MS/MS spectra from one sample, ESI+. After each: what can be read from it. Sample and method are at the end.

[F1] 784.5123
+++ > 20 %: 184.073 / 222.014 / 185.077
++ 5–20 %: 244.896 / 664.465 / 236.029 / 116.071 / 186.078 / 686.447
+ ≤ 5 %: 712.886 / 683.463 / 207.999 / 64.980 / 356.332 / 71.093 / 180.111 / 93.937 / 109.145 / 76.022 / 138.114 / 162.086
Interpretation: Likely the lipid PS 36:4 (C42H74NO10P, [M+H]+). (p = 0.88). Elutes at 12.5 min.

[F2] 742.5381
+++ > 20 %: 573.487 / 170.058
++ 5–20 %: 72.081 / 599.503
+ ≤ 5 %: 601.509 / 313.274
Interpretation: Likely formula C41H76NO8P ([M+H]+, ion C41H77NO8P+). Class: Glycerophospholipids. (p = 0.99). Elutes at 12.5 min.
Possible structures for C41H76NO8P [M+H]+ (probability): CCCCCC=CCC=CCC=CCCCCC(=O)OCC(COP(=O)(O)OCCN(C)C)OC(=O)CCCCCCCCCCCCCCC: 0.09; CCCCCC=CCC=CCCCCCCCC(=O)OC(COC(=O)CCCCCCCC=CCCCCCC)COP(=O)(O)OCCN(C)C: 0.06; CCCCC=CCCCCCCCC(=O)OC(COC(=O)CCCCCCCCCC=CCC=CCCCCC)COP(=O)(O)OCCN(C)C: 0.03; something else: 0.82

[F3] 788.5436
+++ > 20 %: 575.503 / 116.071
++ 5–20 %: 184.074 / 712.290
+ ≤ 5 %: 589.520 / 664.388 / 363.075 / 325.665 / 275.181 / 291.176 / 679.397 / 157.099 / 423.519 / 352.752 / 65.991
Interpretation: Likely formula C42H78NO10P ([M+H]+, ion C42H79NO10P+). Class: Glycerophospholipids. (p = 0.88). Elutes at 12.5 min.
Possible structures for C42H78NO10P [M+H]+ (probability): CCCCCC=CCC=CCCCCCCCC(=O)OC(COC(=O)CCCCCCCCCCCCCCC)COP(=O)(O)OCCNC(C)C(=O)O: 0.30; something else: 0.70

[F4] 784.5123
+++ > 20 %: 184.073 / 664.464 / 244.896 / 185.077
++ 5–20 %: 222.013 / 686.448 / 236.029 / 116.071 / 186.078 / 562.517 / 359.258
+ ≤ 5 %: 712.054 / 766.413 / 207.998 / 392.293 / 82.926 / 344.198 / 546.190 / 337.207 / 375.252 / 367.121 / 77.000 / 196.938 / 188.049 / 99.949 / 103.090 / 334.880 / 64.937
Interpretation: Likely the lipid PS 36:4 (C42H74NO10P, [M+H]+). (p = 0.88). Elutes at 12.5 min.

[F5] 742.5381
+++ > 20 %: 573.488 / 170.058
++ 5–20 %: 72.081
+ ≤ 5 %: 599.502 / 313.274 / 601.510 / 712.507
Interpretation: Likely formula C41H76NO8P ([M+H]+, ion C41H77NO8P+). Class: Glycerophospholipids. (p = 0.99). Elutes at 12.6 min.
Possible structures for C41H76NO8P [M+H]+ (probability): CCCCCC=CCC=CCC=CCCCCC(=O)OCC(COP(=O)(O)OCCN(C)C)OC(=O)CCCCCCCCCCCCCCC: 0.09; CCCCCC=CCC=CCCCCCCCC(=O)OC(COC(=O)CCCCCCCC=CCCCCCC)COP(=O)(O)OCCN(C)C: 0.06; CCCCC=CCCCCCCCC(=O)OC(COC(=O)CCCCCCCCCC=CCC=CCCCCC)COP(=O)(O)OCCN(C)C: 0.03; something else: 0.82

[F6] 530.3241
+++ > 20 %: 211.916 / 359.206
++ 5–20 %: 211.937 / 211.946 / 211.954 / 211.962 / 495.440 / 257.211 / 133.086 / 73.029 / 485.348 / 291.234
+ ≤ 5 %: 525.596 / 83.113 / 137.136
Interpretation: Low-mass fragments fit 133.086 C6H13O3+, 73.029 C3H5O2+. No formula scored well. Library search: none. Elutes at 12.6 min.

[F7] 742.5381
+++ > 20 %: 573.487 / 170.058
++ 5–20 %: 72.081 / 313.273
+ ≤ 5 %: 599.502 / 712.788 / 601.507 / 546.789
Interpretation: Likely formula C41H76NO8P ([M+H]+, ion C41H77NO8P+). Class: Glycerophospholipids. (p = 0.99). Elutes at 12.6 min.
Possible structures for C41H76NO8P [M+H]+ (probability): CCCCCC=CCC=CCC=CCCCCC(=O)OCC(COP(=O)(O)OCCN(C)C)OC(=O)CCCCCCCCCCCCCCC: 0.09; CCCCCC=CCC=CCCCCCCCC(=O)OC(COC(=O)CCCCCCCC=CCCCCCC)COP(=O)(O)OCCN(C)C: 0.06; CCCCC=CCCCCCCCC(=O)OC(COC(=O)CCCCCCCCCC=CCC=CCCCCC)COP(=O)(O)OCCN(C)C: 0.03; something else: 0.82

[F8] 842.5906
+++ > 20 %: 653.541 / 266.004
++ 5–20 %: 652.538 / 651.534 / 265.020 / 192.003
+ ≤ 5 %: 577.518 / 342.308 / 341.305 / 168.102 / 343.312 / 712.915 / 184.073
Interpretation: Ion formula probably C46H85NO10P+. This scan alone may not settle the call. (p = 0.70). Elutes at 12.6 min.

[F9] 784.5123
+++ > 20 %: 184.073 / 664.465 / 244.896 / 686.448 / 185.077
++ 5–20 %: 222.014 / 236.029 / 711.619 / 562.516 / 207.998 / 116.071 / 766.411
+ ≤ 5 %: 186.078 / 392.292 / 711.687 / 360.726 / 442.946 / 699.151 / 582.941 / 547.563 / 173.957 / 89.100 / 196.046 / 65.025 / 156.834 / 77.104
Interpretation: Likely the lipid PS 36:4 (C42H74NO10P, [M+H]+). Elutes at 12.6 min.

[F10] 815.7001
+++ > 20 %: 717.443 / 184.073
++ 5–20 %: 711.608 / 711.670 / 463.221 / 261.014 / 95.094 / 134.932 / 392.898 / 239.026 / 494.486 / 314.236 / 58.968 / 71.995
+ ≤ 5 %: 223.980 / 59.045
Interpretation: Ion formula probably C47H96N2O6P+. Much of the strong signal is not assigned to this ion. Elutes at 12.6 min.

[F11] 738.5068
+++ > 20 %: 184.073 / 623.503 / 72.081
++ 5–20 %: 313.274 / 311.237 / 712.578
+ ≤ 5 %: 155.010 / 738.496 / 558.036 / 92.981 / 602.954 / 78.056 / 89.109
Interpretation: Ion formula probably C41H73NO8P+. (p = 0.89). Elutes at 12.6 min.

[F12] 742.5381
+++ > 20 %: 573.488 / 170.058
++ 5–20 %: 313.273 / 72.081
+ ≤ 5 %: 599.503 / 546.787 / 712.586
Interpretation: Likely formula C41H76NO8P ([M+H]+, ion C41H77NO8P+). Class: Glycerophospholipids. (p = 0.99). Elutes at 12.6 min.
Possible structures for C41H76NO8P [M+H]+ (probability): CCCCCC=CCC=CCC=CCCCCC(=O)OCC(COP(=O)(O)OCCN(C)C)OC(=O)CCCCCCCCCCCCCCC: 0.09; CCCCCC=CCC=CCCCCCCCC(=O)OC(COC(=O)CCCCCCCC=CCCCCCC)COP(=O)(O)OCCN(C)C: 0.06; CCCCC=CCCCCCCCC(=O)OC(COC(=O)CCCCCCCCCC=CCC=CCCCCC)COP(=O)(O)OCCN(C)C: 0.03; something else: 0.82

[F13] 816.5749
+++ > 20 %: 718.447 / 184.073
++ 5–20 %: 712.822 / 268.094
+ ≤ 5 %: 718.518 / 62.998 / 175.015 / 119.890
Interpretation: Ion formula probably C44H83NO10P+. This scan alone may not settle the call. Much of the strong signal is not assigned to this ion. Elutes at 12.6 min.

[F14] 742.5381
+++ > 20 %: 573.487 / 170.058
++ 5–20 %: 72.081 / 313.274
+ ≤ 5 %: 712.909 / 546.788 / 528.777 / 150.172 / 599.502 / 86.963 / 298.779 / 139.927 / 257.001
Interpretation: Likely formula C41H76NO8P ([M+H]+, ion C41H77NO8P+). Class: Glycerophospholipids. (p = 0.99). Elutes at 12.7 min.
Possible structures for C41H76NO8P [M+H]+ (probability): CCCCCC=CCC=CCC=CCCCCC(=O)OCC(COP(=O)(O)OCCN(C)C)OC(=O)CCCCCCCCCCCCCCC: 0.09; CCCCCC=CCC=CCCCCCCCC(=O)OC(COC(=O)CCCCCCCC=CCCCCCC)COP(=O)(O)OCCN(C)C: 0.06; CCCCC=CCCCCCCCC(=O)OC(COC(=O)CCCCCCCCCC=CCC=CCCCCC)COP(=O)(O)OCCN(C)C: 0.03; something else: 0.82

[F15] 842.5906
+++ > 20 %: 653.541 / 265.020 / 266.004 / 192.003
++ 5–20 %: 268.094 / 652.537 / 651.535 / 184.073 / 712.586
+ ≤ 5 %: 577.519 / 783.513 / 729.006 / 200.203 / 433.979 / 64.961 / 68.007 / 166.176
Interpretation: Tentatively the lipid PC 38:4;O2 (C46H84NO10P, [M+H]+). This scan alone may not settle the call. (p = 0.66). Elutes at 12.7 min.

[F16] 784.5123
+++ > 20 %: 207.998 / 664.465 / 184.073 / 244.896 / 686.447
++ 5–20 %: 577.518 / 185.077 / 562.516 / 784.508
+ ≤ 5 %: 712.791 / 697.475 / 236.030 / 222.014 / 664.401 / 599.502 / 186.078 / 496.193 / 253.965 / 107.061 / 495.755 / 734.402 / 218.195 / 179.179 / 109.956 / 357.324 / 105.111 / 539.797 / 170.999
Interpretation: Ion formula probably C40H76NNaO10P+. Class: Glycerophospholipids. (p = 0.63). Elutes at 12.7 min.

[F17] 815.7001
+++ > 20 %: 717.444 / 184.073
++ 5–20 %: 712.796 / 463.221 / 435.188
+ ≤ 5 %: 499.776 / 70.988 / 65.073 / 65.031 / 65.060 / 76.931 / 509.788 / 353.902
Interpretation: Ion formula probably C47H96N2O6P+. Much of the strong signal is not assigned to this ion. Elutes at 12.7 min.

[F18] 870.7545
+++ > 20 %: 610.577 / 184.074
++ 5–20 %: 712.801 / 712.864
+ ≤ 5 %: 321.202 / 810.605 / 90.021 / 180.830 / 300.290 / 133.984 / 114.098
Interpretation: Ion formula probably C55H100NO6+. (p = 0.83). Elutes at 12.7 min.

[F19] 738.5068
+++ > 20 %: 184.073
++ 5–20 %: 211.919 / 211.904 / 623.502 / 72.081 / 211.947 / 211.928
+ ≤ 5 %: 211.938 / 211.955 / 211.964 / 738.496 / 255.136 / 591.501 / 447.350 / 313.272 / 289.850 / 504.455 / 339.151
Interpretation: Ion formula probably C41H73NO8P+. Class: Glycerophospholipids. (p = 0.79). Elutes at 12.7 min.

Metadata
Organism: Saccharomyces cerevisiae
MS platform: Q Exactive
Sample: method: LC-MS PRM, Q Exactive HF, C18 reverse phase; material: yeast lipid extract spiked with target lipid standards
Study: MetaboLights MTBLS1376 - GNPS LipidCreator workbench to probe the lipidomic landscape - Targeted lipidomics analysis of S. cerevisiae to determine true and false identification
